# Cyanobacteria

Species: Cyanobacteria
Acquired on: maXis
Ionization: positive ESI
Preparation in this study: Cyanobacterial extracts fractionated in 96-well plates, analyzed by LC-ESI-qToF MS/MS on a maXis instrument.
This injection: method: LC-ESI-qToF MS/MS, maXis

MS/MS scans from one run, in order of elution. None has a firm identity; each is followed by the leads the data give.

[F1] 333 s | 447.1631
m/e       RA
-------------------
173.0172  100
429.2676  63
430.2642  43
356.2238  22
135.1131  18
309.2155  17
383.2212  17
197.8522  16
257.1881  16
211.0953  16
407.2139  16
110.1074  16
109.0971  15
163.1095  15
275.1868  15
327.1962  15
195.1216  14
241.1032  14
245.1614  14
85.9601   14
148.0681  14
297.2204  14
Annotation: Ion formula probably C21H28NaO9+. This spectrum alone may not be enough to confirm it.

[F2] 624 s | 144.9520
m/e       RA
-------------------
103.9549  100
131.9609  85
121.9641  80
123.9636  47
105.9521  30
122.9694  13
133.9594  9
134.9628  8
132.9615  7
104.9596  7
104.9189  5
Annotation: Reads as inorganic or metal-containing ion.

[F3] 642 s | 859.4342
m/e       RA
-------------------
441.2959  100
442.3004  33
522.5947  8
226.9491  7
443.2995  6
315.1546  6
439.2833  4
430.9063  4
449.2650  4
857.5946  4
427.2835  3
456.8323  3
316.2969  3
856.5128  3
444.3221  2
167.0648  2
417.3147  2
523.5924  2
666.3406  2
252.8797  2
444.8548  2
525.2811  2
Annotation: Ion formula probably C42H67O18+.
Annotated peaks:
- 441.2959: C28H41O4+

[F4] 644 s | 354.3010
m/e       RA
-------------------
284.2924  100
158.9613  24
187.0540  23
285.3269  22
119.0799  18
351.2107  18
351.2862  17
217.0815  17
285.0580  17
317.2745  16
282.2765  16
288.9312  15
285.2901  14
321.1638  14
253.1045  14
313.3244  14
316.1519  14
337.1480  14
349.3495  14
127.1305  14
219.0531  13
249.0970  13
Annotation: Ion formula probably C21H40NO3+.

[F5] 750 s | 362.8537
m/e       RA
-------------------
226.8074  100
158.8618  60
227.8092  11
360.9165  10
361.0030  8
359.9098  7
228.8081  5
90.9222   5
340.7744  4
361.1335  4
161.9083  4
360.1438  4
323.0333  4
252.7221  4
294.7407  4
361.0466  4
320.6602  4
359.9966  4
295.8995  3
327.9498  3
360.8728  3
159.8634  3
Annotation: Reads as inorganic or metal-containing ion. This scan alone may not settle the call.
